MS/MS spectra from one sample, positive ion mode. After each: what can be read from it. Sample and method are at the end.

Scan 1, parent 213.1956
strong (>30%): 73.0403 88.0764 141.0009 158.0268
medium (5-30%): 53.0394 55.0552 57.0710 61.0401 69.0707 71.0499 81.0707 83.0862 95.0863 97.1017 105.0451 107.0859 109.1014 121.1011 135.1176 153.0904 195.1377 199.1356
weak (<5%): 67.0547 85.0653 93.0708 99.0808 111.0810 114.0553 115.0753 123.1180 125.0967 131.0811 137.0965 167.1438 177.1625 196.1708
Likely formula C12H24N2O ([M+H]+, ion C12H25N2O+). Retention time: 10.9 min. Energy setting: 30.

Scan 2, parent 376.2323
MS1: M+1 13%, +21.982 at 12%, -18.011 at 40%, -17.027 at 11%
strong (>30%): 53.0442 58.0660 88.0763 97.0655 [C6H9O+] 99.0444 [C5H7O2+] 101.0603 [C5H9O2+] 115.0765 [C6H11O2+] 121.1024 [C9H13+] 123.0804 [C8H11O+] 137.0965 [C9H13O+] 141.0915 [C8H13O2+] 157.0871 [C8H13O3+] 169.0871 [C9H13O3+] 245.0475 257.1729
Tentative composition C18H34NO7+. Confidence 0.81. Retention time: 10.9 min. Energy setting: 30.

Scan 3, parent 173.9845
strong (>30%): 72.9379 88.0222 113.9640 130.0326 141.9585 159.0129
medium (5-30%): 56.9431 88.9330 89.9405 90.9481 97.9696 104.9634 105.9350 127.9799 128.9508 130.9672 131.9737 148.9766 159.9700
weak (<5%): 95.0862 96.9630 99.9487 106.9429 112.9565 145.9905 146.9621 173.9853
Reads as inorganic or metal-containing ion. Confidence 0.80. Retention time: 10.9 min. Energy setting: 30.

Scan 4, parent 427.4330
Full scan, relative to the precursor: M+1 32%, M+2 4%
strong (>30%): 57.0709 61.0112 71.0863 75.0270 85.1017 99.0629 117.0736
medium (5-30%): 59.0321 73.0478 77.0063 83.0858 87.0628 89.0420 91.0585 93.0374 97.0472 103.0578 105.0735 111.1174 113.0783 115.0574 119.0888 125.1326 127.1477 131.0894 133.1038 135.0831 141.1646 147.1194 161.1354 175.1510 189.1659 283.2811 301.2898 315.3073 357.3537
Small ions: 141.1646 C10H21+, 125.1326 C9H17+, 111.1174 C8H15+, 85.1017 C6H13+, 83.0858 C6H11+, 71.0863 C5H11+. Retention time: 10.9 min. Energy setting: 30.

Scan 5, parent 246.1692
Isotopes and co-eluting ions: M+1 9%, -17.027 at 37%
strong (>30%): 147.1178 [C11H15+ (CH9NO4 lost)] 165.1271 [C11H17O+ (CH7NO3 lost)] 179.1056 183.1380 [C11H19O2+ (CH5NO2 lost)] 201.1497 [C11H21O3+ (CH3NO lost)]
medium (5-30%): 62.0795 85.0653 [C5H9O+] 93.0699 [C7H9+] 95.0863 [C7H11+] 107.0860 [C8H11+] 109.1025 [C8H13+] 111.0811 [C7H11O+] 123.1180 [C9H15+] 125.0967 [C8H13O+] 169.1226 [C10H17O2+ (C2H7NO2 lost)] 183.9114 211.1339 [C12H19O3+ (H2O + NH3 lost)] 215.1295 [C11H19O4+ (CH5N lost)]
Tentative composition C12H24NO4+. Confidence 0.81. Retention time: 10.9 min. Energy setting: 30.

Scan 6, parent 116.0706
strong (>30%): 70.0657 [C4H8N+ (CH2O2 lost)] 72.0452 [C3H6NO+ (C2H4O lost)] 84.9605 88.0763 [C4H10NO+ (CO lost)]
medium (5-30%): 56.0503 [C3H6N+ (C2H4O2 lost)] 57.0709 [C4H9+ (CHNO2 lost)] 61.0293 [C2H5O2+ (C3H5N lost)] 71.0863 84.0453 [C4H6NO+ (CH4O lost)] 85.0653 102.9708
weak (<5%): 97.0645
Likely formula C5H9NO2 ([M+H]+, ion C5H10NO2+). Confidence 0.85. Retention time: 10.9 min. Energy setting: 30.

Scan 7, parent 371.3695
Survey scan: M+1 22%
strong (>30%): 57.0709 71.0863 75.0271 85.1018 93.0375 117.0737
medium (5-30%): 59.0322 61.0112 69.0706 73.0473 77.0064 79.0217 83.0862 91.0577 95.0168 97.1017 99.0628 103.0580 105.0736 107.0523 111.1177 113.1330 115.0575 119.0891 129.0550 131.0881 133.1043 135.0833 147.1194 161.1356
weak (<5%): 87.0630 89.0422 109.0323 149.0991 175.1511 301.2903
Small ions: 129.0550 C6H9O3+, 113.1330 C8H17+, 111.1177 C8H15+, 97.1017 C7H13+, 85.1018 C6H13+, 83.0862 C6H11+, 71.0863 C5H11+, 69.0706 C5H9+. Retention time: 10.9 min. Energy setting: 30.

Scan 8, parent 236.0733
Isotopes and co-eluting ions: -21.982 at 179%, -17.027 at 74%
strong (>30%): 86.0970 179.1059 219.0482 [C12H11O2S+ (NH3 lost)]
medium (5-30%): 57.0709 [C4H9+] 95.0863 [C7H11+] 107.0860 [C8H11+] 109.1025 115.9478 119.0866 [C9H11+] 123.0804 [C8H11O+] 125.0967 137.0965 [C9H13O+ (C3HNOS lost)] 141.0009 [C6H5O2S+ (C6H9N lost)] 149.0595 [C9H9O2+ (C3H5NS lost)] 159.0644 177.0910 [C11H13O2+ (CHNS lost)] 190.1225 191.1435 220.2685
[M+NH4]+ of C12H10O2S; best candidate, uncertain: Diphenylsulfone, O=S(=O)(c1ccccc1)c1ccccc1. Confidence 0.53. Retention time: 10.9 min. Energy setting: 30.
Chance of each structure for C12H10O2S [M+NH4]+: Diphenylsulfone, O=S(=O)(c1ccccc1)c1ccccc1, p=53%; not listed, p=47%

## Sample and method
Species: Homo sapiens
MS platform: Agilent 6545 QTOF
Material: breast cancer cells
Extract: 80% methanol
Strain: MDA-MB-231
Genotype: control (empty vector)
Sample: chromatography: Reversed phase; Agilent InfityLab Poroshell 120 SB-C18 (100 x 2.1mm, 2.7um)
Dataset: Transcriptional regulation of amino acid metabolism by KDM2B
